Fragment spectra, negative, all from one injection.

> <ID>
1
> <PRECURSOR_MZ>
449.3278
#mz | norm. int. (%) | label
79.9574 | 13 | 
101.0607 | 9 | C5H9O2-
127.1128 | 34 | C8H15O-
171.1026 | 100 | C9H15O3-
193.0542 | 37 | 
221.0858 | 7 | 
277.2167 | 8 | C18H29O2- (C9H16O3 lost)
295.2284 | 13 | C18H31O3- (C9H14O2 lost)
361.3475 | 10 | C25H45O- (C2O4 lost)
387.3256 | 15 | C26H43O2- (CH2O3 lost)
405.3374 | 17 | C26H45O3- (CO2 lost)
449.3281 | 83 | C27H45O5- (precursor)
Assignment: Ion formula probably C27H45O5-. Estimated probability 0.85. CE 27.5.

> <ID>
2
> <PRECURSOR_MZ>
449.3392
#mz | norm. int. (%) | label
74.0247 | 45 | C2H4NO2-
82.0663 | 4 | C5H8N-
126.0925 | 7 | C7H12NO-
143.1190 | 82 | C7H15N2O-
152.9959 | 3 | 
187.1088 | 5 | C8H15N2O3-
374.3069 | 4 | C24H40NO2- (C2H5NO2 lost)
405.3494 | 5 | C25H45N2O2- (CO2 lost)
449.3394 | 100 | C26H45N2O4- (precursor)
Assignment: C26H45N2O4-; most likely C26H46N2O4 as [M-H]-. No structure assigned. Class: Carboxylic acids and derivatives. Estimated probability 0.75. CE 27.5.
Possible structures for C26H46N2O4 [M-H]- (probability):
CCCCCC=CCC=CCCCCCCCC(=O)NC(C(=O)NCC(=O)O)C(C)CC (in silico) (0.19)
something else (0.81)

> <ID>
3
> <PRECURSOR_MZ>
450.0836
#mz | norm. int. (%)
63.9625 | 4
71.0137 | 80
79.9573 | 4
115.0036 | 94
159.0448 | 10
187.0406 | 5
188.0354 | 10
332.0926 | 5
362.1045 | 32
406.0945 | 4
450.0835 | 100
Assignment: Tentative formulas, best first: C23H16NO9- 0.86. Top candidate: [M-H]- of C23H17NO9. Under C23H16NO9-: peaks explained: 406.0945 C22H16NO7-, 362.1045 C21H16NO5-, 332.0926 C20H14NO4-, 188.0354 C10H6NO3-, 187.0406 C11H7O3-, 159.0448 C10H7O2-, 115.0036 C4H3O4-, 71.0137 C3H3O2-. CE 27.5.

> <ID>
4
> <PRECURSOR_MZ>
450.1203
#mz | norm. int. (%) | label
59.0138 | 9 | C2H3O2-
68.9980 | 19 | C3HO2-
78.0201 | 5 | CH4NO3-
112.0348 | 5 | 
160.0402 | 9 | C9H6NO2-
161.0238 | 7 | C9H5O3-
187.0397 | 6 | C11H7O3-
188.0353 | 56 | C10H6NO3-
190.0514 | 50 | C10H8NO3-
201.0570 | 7 | 
229.0139 | 7 | 
230.0218 | 5 | 
332.0925 | 7 | C20H14NO4- (C4H6O4 lost)
332.1802 | 5 | 
347.0824 | 7 | 
348.0882 | 8 | C20H14NO5- (C4H6O3 lost)
362.1065 | 7 | 
375.0742 | 12 | C21H13NO6-•
376.0837 | 62 | C21H14NO6- (C3H6O2 lost)
376.1916 | 5 | 
391.1085 | 11 | 
406.1306 | 100 | C23H20NO6- (CO2 lost)
420.0741 | 8 | C22H14NO8- (C2H6 lost)
450.1211 | 46 | C24H20NO8- (precursor)
Assignment: Ion formula probably C24H20NO8-. Estimated probability 0.64. CE 27.5.

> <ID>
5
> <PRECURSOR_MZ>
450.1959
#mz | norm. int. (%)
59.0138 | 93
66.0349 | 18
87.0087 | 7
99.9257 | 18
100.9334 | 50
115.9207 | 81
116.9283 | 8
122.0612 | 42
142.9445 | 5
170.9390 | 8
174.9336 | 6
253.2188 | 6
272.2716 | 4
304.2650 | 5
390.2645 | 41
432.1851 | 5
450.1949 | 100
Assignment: Small ions: 122.0612 C7H8NO-, 87.0087 C3H3O3-, 66.0349 C4H4N-, 59.0138 C2H3O2-. CE 27.5.

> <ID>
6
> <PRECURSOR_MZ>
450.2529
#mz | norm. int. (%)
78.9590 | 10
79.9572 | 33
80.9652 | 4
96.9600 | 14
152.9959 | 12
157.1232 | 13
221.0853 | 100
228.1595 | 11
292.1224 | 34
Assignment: Tentative formulas, best first: C21H40NO7S- 0.25. CE 27.5.

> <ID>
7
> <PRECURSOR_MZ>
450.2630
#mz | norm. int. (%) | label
78.9590 | 100 | O3P-
96.9694 | 9 | H2O4P-
152.9959 | 45 | C3H6O5P-
171.0065 | 43 | C3H8O6P-
450.2646 | 72 | C21H41NO7P- (precursor)
Assignment: C21H41NO7P-; most likely C21H42NO7P as [M-H]-. No structure assigned. Class: Glycerophospholipids. Estimated probability 0.74. CE 27.5.
Possible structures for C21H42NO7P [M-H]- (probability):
CCCCCCC=CCCCCCCCC(=O)NCCOP(=O)(O)OCC(O)CO (in silico) (0.17)
something else (0.83)

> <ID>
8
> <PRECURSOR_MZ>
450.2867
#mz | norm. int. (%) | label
59.0138 | 100 | C2H3O2-
66.0349 | 17 | C4H4N-
73.0295 | 6 | C3H5O2-
110.0246 | 8 | C5H4NO2-
122.0612 | 37 | C7H8NO-
253.2177 | 5 | C16H29O2- (C9H11NO4 lost)
390.2658 | 49 | C23H36NO4- (C2H4O2 lost)
Assignment: Ion formula probably C25H40NO6-. Estimated probability 0.81. CE 27.5.

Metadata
Study organism: Coptis chinensis
Mass spectrometer: Q Exactive
Dataset: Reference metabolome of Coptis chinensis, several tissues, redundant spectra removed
